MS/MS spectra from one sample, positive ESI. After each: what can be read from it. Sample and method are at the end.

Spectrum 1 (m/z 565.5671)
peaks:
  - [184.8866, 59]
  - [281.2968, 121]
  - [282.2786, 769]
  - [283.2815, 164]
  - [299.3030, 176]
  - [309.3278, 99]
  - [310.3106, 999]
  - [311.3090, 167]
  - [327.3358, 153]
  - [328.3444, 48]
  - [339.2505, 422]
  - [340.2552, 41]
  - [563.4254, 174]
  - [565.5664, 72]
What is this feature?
Ion formula probably C36H73N2O2+. This scan alone may not settle the call. Retention time: 9.3 min.

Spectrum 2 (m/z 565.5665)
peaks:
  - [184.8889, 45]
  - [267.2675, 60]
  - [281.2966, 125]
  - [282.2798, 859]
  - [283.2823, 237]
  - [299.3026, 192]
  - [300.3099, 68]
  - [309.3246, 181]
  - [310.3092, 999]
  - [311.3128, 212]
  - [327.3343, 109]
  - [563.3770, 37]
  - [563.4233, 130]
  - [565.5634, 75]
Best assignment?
Ion formula probably C36H73N2O2+. The call may need more than this one scan. Retention time: 9.4 min.

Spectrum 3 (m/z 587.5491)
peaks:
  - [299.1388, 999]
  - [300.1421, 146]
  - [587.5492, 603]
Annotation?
Composition C36H72N2NaO2+; not identified further. Another ion of the same compound would help confirm this. Retention time: 9.5 min.

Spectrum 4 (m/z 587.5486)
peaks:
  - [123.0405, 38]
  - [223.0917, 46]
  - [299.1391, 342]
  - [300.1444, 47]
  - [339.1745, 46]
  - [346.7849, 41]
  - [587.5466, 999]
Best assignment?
Composition C36H72N2NaO2+; not identified further. Another ion of the same compound would help confirm this. Retention time: 9.6 min.

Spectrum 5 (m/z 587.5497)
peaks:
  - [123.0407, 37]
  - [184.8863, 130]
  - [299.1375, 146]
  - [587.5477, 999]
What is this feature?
Composition C36H72N2NaO2+; not identified further. Another ion of the same compound would help confirm this. Retention time: 9.6 min.

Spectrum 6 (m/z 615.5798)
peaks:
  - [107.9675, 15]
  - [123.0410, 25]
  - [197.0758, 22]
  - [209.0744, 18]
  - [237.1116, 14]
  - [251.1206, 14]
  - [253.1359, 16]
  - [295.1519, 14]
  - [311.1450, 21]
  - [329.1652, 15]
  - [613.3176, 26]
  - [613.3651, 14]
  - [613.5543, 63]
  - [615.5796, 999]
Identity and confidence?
Ion formula probably C38H76N2NaO2+. Another ion of the same compound would help confirm this. Retention time: 11.8 min.

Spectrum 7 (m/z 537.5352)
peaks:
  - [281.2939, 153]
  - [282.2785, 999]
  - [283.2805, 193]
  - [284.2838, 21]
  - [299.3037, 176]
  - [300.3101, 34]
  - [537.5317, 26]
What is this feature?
Tentatively N-[2-(hexadecanoylamino)ethyl]hexadecanamide, CCCCCCCCCCCCCCCC(=O)NCCNC(=O)CCCCCCCCCCCCCCC or a related isomer (C34H68N2O2, [M+H]+). Class: Fatty Acyls. (p = 0.68). Retention time: 12.0 min.
Ranked candidates for C34H68N2O2 [M+H]+: N-[2-(hexadecanoylamino)ethyl]hexadecanamide, CCCCCCCCCCCCCCCC(=O)NCCNC(=O)CCCCCCCCCCCCCCC: 68%; something else: 32%
Peak formulas, by exact mass: 281.2939 C18H37N2+; 282.2785 C18H36NO+; 299.3037 C18H39N2O+; 537.5317 C34H69N2O2+ precursor

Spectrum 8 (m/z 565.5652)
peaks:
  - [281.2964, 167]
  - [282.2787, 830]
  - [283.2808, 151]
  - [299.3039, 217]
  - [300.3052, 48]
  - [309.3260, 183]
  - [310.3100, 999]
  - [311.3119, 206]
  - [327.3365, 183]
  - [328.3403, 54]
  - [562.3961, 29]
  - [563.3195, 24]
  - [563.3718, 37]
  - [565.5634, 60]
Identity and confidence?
Tentatively N-[2-(hexadecanoylamino)ethyl]octadecanamide, CCCCCCCCCCCCCCCCCC(=O)NCCNC(=O)CCCCCCCCCCCCCCC or a related isomer (C36H72N2O2, [M+H]+). Class: Fatty Acyls. (p = 0.52). Retention time: 13.1 min.
Ranked candidates for C36H72N2O2 [M+H]+: N-[2-(hexadecanoylamino)ethyl]octadecanamide, CCCCCCCCCCCCCCCCCC(=O)NCCNC(=O)CCCCCCCCCCCCCCC: 43%; something else: 57%
Peak formulas, by exact mass: 282.2787 C18H36NO+; 299.3039 C18H39N2O+; 309.3260 C20H41N2+; 310.3100 C20H40NO+; 327.3365 C20H43N2O+; 565.5634 C36H73N2O2+ precursor

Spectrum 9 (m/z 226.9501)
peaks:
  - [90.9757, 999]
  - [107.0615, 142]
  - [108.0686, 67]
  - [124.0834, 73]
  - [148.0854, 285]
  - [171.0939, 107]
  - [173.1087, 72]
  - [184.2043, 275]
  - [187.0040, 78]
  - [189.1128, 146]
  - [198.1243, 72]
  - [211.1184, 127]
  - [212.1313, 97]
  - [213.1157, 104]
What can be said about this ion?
Reads as inorganic or metal-containing ion. This scan alone may not settle the call. (p = 0.70). Retention time: 13.1 min.

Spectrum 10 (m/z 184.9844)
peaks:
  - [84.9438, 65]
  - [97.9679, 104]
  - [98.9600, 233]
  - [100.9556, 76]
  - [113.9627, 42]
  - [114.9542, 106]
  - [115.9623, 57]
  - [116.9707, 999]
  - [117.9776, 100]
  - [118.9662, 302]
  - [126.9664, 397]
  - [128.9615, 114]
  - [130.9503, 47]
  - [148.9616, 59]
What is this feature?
Reads as inorganic or metal-containing ion. (p = 0.80). Retention time: 13.2 min.

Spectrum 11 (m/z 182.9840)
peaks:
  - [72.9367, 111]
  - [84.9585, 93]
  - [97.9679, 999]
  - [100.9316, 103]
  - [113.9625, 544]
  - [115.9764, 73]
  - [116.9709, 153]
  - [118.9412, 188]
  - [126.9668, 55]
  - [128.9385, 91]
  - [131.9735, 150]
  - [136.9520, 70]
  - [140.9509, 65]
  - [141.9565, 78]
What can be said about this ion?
Reads as inorganic or metal-containing ion. (p = 0.80). Retention time: 13.5 min.

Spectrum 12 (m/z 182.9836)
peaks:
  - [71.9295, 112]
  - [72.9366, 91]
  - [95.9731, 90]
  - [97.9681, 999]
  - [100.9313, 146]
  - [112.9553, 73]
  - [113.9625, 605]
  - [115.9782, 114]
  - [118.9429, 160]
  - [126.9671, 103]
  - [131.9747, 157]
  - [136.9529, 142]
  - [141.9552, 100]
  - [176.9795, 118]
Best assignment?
Reads as inorganic or metal-containing ion. (p = 0.80). Retention time: 13.7 min.

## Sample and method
Organism: Homo sapiens
Acquired on: maXis
Study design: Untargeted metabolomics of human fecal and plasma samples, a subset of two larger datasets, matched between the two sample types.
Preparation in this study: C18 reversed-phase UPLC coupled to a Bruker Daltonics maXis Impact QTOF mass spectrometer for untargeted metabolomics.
Method: C18 RP-UPLC, Bruker maXis Impact
Project: ONR Fecal match - ONR Plasma match
MassIVE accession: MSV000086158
